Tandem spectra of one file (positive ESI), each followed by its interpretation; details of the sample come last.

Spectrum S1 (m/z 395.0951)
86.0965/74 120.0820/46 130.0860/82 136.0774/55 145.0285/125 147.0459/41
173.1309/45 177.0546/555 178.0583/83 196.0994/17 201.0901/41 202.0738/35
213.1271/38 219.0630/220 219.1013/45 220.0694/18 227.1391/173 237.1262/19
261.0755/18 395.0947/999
Losses from the precursor: C6H8O6 to 219.0630. Fragments with one fitting formula: 86.0965 C5H12N+. tR 2.1 min.

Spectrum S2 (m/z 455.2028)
86.0965/938[C5H12N+] 120.0810/675[C8H10N+] 130.0665/184 147.0439/401[C9H7O2+] 162.0934/185 169.1360/277
197.0121/198 198.0916/432[C13H12NO+] 204.1021/359[C12H14NO2+] 210.1125/615[C11H16NO3+] 211.1446/205[C11H19N2O2+] 226.1107/271[C14H14N2O+•]
278.1017/835[C14H16NO5+] 279.1691/220[C15H23N2O3+] 292.2021/247[C18H28O3+•] 296.1123/288[C14H18NO6+] 311.1761/226[C19H23N2O2+] 323.0492/406
344.1820/199[C17H28O7+•] 357.1807/999[C20H25N2O4+ (loss of CH6O5)] 358.1848/242 401.1766/190 411.2225/201 419.1816/617[C21H27N2O7+ (loss of 2 H2O)]
420.1919/177[C21H28N2O7+•] 437.1919/240[C21H29N2O8+ (loss of H2O)] 438.2463/302 455.2002/353[C21H31N2O9+ precursor]
Likely formula C21H30N2O9 ([M+H]+, ion C21H31N2O9+). This scan alone may not settle the call. tR 2.1 min.

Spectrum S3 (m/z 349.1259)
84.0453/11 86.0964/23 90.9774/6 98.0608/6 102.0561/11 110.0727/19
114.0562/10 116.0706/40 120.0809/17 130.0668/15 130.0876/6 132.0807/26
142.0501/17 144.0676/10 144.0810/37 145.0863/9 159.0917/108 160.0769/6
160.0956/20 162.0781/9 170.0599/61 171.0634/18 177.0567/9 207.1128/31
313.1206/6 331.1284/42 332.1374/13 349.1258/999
Fragments with one fitting formula: 159.0917 C10H11N2+, 144.0810 C10H10N+, 142.0501 C6H8NO3+, 132.0807 C9H10N+, 120.0809 C8H10N+, 116.0706 C5H10NO2+, 114.0562 C5H8NO2+, 102.0561 C4H8NO2+, 98.0608 C5H8NO+, 86.0964 C5H12N+, 84.0453 C4H6NO+. Possible markers: 159.0917 (tryptophan immonium), 120.0809 (phenylalanine immonium), 86.0964 (leucine or isoleucine immonium). tR 2.1 min.

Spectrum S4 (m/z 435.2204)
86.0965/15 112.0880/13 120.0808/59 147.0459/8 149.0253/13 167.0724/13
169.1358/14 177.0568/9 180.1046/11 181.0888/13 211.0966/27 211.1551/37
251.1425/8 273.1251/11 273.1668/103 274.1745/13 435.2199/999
Losses from the precursor: C6H10O5 to 273.1668. Fragments with one fitting formula: 120.0808 C8H10N+, 86.0965 C5H12N+. Possible markers: 120.0808 (phenylalanine immonium). Tentative formulas, best first: C25H31N4OS+ (95% of fragment height). tR 2.2 min.

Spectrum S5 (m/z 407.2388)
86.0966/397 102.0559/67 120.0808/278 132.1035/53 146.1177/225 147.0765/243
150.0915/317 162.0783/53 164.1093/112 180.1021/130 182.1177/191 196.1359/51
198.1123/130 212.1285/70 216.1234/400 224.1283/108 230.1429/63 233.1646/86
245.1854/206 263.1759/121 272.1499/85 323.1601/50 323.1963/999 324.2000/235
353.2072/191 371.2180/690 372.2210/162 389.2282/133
Losses from the precursor: H2O to 389.2282, 2 H2O to 371.2180, 3 H2O to 353.2072, C6H10O5 to 245.1854. Tentative formulas, best first: C18H35N2O8+ (86% of fragment height). If right, neutral C18H34N2O8, [M+H]+. If C18H35N2O8+: fragments: 389.2282 C18H33N2O7+, 371.2180 C18H31N2O6+, 353.2072 C18H29N2O5+, 323.1963 C17H27N2O4+, 323.1601 C16H23N2O5+, 272.1499 C13H22NO5+, 263.1759 C15H23N2O2+, 245.1854 C12H25N2O3+, 216.1234 C10H18NO4+, 212.1285 C11H18NO3+, 198.1123 C10H16NO3+, 182.1177 C10H16NO2+, 180.1021 C10H14NO2+, 150.0915 C9H12NO+, 147.0765 C5H11N2O3+, 146.1177 C7H16NO2+, 120.0808 C8H10N+, 102.0559 C4H8NO2+, 86.0966 C5H12N+. tR 2.2 min.

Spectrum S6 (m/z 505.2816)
84.0809/105[C5H10N+] 85.0293/76[C4H5O2+] 86.0965/113[C5H12N+] 89.0605/76 98.0964/86[C6H12N+] 119.0505/100
120.0584/69 120.0807/178[C8H10N+] 133.0861/88 153.1023/139[C8H13N2O+] 155.1197/69 165.0931/91
166.0519/78[C11H6N2+•] 177.0571/65[C13H7N+•] 194.0447/108[C9H8NO4+] 198.1630/76 207.0684/58 212.1036/93[C9H14N3O3+]
217.1336/160[C13H17N2O+] 265.0858/613[C17H13O3+] 266.0887/161 331.1821/71[C22H23N2O+] 419.1972/158[C25H27N2O4+ (loss of C4H10N2)] 448.2265/97
450.2376/109[C26H32N3O4+ (loss of C3H5N)] 462.2384/352[C27H32N3O4+ (loss of C2H5N)] 463.2418/162 505.2812/999[C29H37N4O4+ precursor]
Tentative composition C29H37N4O4+. tR 2.2 min.

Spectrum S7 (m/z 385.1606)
85.0294/53[C4H5O2+] 86.0965/143[C5H12N+] 104.9923/114 110.0724/47 118.0666/77 130.0668/75
136.0776/37 141.1292/33 143.1196/42 146.0602/72[C9H8NO+] 147.0444/76[C9H7O2+] 160.0758/216[C10H10NO+]
161.0812/34 170.0623/35 171.1150/43 175.0416/119 188.0735/251 189.0768/40
206.0813/999[C11H12NO3+] 207.0681/207[C14H9NO+•] 207.0876/131[C8H15O6+] 261.0731/93[C9H13N2O7+] 301.0708/42
Likely formula C17H21NO8 ([M+NH4]+, ion C17H25N2O8+). tR 2.2 min.

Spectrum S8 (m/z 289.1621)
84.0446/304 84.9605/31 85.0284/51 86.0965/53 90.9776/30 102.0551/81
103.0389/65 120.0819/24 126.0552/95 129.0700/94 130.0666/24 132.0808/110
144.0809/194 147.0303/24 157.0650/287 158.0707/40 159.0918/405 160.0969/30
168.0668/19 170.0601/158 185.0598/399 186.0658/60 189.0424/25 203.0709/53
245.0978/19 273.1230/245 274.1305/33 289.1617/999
Fragments with one fitting formula: 132.0808 C9H10N+, 129.0700 C10H9+, 102.0551 C4H8NO2+, 86.0965 C5H12N+, 85.0284 C4H5O2+, 84.0446 C4H6NO+. Possible markers: 84.0446 (glutamate or glutamine fragment). tR 2.2 min.

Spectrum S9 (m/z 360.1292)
81.0337/133[C5H5O+] 85.0285/828[C4H5O2+] 86.0317/33 86.0965/75 87.0077/167[C3H3O3+] 97.0284/531[C5H5O2+]
98.0317/35 99.0441/171[C5H7O2+] 105.0183/413[C3H5O4+] 108.0444/91 109.0284/320[C6H5O2+] 120.0807/37
126.0550/57 127.0390/999[C6H7O3+] 128.0423/79 129.0182/45[C5H5O4+] 130.0863/48 145.0495/553[C6H9O4+]
145.1010/34 146.0529/43 147.0288/51[C5H7O5+] 159.0289/352[C6H7O5+] 160.0322/31 197.1171/52[C11H17O3+]
213.0392/44[C9H9O6+] 213.1234/45 231.0499/180[C9H11O7+] 248.0762/38
Likely O=C(O)CC(=O)OCC1OC(Oc2ccccc2)C(O)C(O)C1O or a close isomer (C15H18O9, [M+NH4]+). tR 2.2 min.
Structure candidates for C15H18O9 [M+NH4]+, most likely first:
  O=C(O)CC(=O)OCC1OC(Oc2ccccc2)C(O)C(O)C1O: 0.72
  none of these: 0.28

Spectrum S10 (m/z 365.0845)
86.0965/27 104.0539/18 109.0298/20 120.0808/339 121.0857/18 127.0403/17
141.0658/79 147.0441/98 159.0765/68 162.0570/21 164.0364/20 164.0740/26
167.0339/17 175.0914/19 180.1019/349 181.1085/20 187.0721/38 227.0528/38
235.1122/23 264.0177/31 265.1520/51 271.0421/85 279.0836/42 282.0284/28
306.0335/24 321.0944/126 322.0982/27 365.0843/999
Losses from the precursor: CO2 to 321.0944, C3H2O3 to 279.0836. Fragments with one fitting formula: 120.0808 C8H10N+, 86.0965 C5H12N+. Possible markers: 120.0808 (phenylalanine immonium). tR 2.2 min.

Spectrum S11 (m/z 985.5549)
98.0964/38 155.1179/76[C8H15N2O+] 229.2023/53[C11H25N4O+] 251.0699/45[C16H11O3+] 265.0857/120 450.2385/32
464.2541/49 493.2808/999 494.2838/347 495.2866/39
Tentative composition C56H73N8O8+. tR 2.2 min.

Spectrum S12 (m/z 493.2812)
84.0809/37[C5H10N+] 98.0965/102[C6H12N+] 100.0757/63[C5H10NO+] 112.1121/60[C7H14N+] 113.0710/18[C5H9N2O+] 119.0492/98[C8H7O+]
120.0573/69[C8H8O+•] 129.1387/39[C7H17N2+] 155.1179/219[C8H15N2O+] 156.1216/22 212.1757/45[C11H22N3O+] 214.1915/59[C11H24N3O+]
229.2023/114[C11H25N4O+] 251.0701/143[C16H11O3+] 252.0735/30 253.0858/28[C16H13O3+] 265.0857/358[C17H13O3+] 266.0891/76
269.0802/20 322.1434/45[C20H20NO3+] 419.1968/33[C25H27N2O4+ (loss of C3H10N2)] 450.2386/58[C26H32N3O4+ (loss of C2H5N)] 451.2397/19 464.2545/82[C27H34N3O4+ (loss of CH3N)]
465.2581/33 476.2540/45[C28H34N3O4+ (loss of NH3)] 477.2568/17 493.2809/999[C28H37N4O4+ precursor]
[M+H]+ of C28H36N4O4; a weak lead is O=C1C2c3cc(ccc3OC2c2ccc(O)cc2)C2CC(O)=NCCCN1CCCCNCCCN2 or something close to it. Class: 2-arylbenzofuran flavonoids. tR 2.2 min.
Structure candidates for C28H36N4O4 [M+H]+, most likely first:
  O=C1C2c3cc(ccc3OC2c2ccc(O)cc2)C2CC(O)=NCCCN1CCCCNCCCN2: 0.35
  O=C1CC2NCCCNCCCCN(CCCN1)C(=O)C=Cc1ccc(O)c(c1)Oc1ccc2cc1: 0.12
  O=C1CC2NCCCNCCCCN(CCCN1)C(=O)C1c3c(cccc32)OC1c1ccc(O)cc1: 0.11
  O=C1CC2NCCCCNCCCN(CCCN1)C(=O)C1c3cc2ccc3OC1c1ccc(O)cc1: 0.06
  none of these: 0.36

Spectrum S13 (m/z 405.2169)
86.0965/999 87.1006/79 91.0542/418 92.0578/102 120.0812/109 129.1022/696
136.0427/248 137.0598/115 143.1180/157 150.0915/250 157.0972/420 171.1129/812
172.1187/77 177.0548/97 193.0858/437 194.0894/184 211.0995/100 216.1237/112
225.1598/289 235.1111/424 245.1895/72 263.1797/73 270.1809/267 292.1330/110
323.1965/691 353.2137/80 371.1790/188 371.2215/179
Fragments with one fitting formula: 120.0812 C8H10N+, 91.0542 C7H7+, 86.0965 C5H12N+. Possible markers: 91.0542 (benzyl or tropylium), 86.0965 (leucine or isoleucine immonium). Tentative formulas, best first: C17H33N4O5S+ (92% of fragment height). tR 2.3 min.

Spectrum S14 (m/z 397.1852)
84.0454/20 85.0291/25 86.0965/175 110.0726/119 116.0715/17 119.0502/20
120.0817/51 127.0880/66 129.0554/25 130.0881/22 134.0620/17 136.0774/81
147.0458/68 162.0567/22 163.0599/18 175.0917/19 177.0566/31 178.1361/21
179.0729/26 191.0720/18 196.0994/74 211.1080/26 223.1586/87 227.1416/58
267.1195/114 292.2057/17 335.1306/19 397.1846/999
Fragments with one fitting formula: 129.0554 C6H9O3+, 120.0817 C8H10N+, 116.0715 C5H10NO2+, 86.0965 C5H12N+, 85.0291 C4H5O2+, 84.0454 C4H6NO+. Possible markers: 120.0817 (phenylalanine immonium), 86.0965 (leucine or isoleucine immonium). tR 2.3 min.

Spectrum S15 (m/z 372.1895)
84.0450/36[C4H6NO+] 85.0291/40[C4H5O2+] 86.0965/827[C5H12N+] 89.0598/66 109.0294/38[C6H5O2+] 110.0723/36
120.0823/42 130.0880/43 133.0874/80 143.1180/100[C7H15N2O+] 147.0460/41 155.0823/27
162.0573/57 171.1149/48 177.0569/40 203.1398/110 214.1573/33 215.1424/45[C15H19O+]
242.1543/80[C16H20NO+] 243.1371/29 273.1232/35[C15H17N2O3+ (loss of C3H10NNaO)] 330.1419/74[C15H21N3NaO4+ (loss of C3H6)] 331.1623/292[C16H24N2NaO4+ (loss of C2H3N)] 332.1714/61
372.1897/999[C18H27N3NaO4+ precursor]
Likely formula C18H27N3O4 ([M+Na]+, ion C18H27N3NaO4+). Another ion of the same compound would help confirm this. tR 2.3 min.

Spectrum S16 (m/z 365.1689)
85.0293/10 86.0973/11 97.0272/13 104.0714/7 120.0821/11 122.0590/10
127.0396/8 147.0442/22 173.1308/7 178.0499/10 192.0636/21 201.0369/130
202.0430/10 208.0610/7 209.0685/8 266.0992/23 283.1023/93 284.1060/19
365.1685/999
Fragments with one fitting formula: 127.0396 C6H7O3+, 104.0714 C4H10NO2+, 86.0973 C5H12N+, 85.0293 C4H5O2+. tR 2.3 min.

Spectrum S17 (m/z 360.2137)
85.0285/255[C4H5O2+] 86.0966/154[C5H12N+] 97.0296/71[C5H5O2+] 98.0612/39 99.0554/69[C4H7N2O+] 99.0680/76
104.0541/40 120.0823/41 127.0406/131[C9H5N+•] 132.0829/34 145.0496/139[C6H9O4+] 147.0464/129
163.0390/212[C9H7O3+] 164.0741/82 171.1493/86[C9H19N2O+] 181.1336/999[C10H17N2O+] 182.1374/124 186.1238/89[C8H16N3O2+]
187.0895/87 199.1471/31 201.1236/105[C9H17N2O3+] 204.1025/66 213.1268/50[C15H17O+] 217.1374/33
230.1325/53 258.1276/48 343.1936/55
Tentative composition C16H30N3O6+. tR 2.3 min.

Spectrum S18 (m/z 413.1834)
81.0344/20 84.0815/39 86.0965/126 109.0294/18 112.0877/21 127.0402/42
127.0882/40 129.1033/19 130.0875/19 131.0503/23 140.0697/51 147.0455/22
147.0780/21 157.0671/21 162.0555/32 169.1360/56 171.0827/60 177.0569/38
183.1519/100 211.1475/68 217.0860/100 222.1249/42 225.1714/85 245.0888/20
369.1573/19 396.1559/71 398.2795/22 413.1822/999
Losses from the precursor: NH3 to 396.1559. Fragments with one fitting formula: 129.1033 C6H13N2O+, 109.0294 C6H5O2+, 86.0965 C5H12N+, 84.0815 C5H10N+, 81.0344 C5H5O+. Possible markers: 86.0965 (leucine or isoleucine immonium), 84.0815 (lysine or pipecolate immonium). tR 2.3 min.

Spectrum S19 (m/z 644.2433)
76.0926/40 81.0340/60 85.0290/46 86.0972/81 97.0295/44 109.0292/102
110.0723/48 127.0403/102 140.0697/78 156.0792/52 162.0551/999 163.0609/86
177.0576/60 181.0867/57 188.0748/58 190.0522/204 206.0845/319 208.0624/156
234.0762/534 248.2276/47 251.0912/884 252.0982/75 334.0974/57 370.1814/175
Fragments with one fitting formula: 109.0292 C6H5O2+, 86.0972 C5H12N+, 81.0340 C5H5O+. tR 2.3 min.

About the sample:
Sample origin: Zea mays
Instrument: Q-Exactive
Preparation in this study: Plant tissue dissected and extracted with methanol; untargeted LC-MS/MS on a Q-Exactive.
Material: corn plant tissue
Extract: methanol
Treatment: untreated control
Study: Corn-Bacillus Interaction V
MassIVE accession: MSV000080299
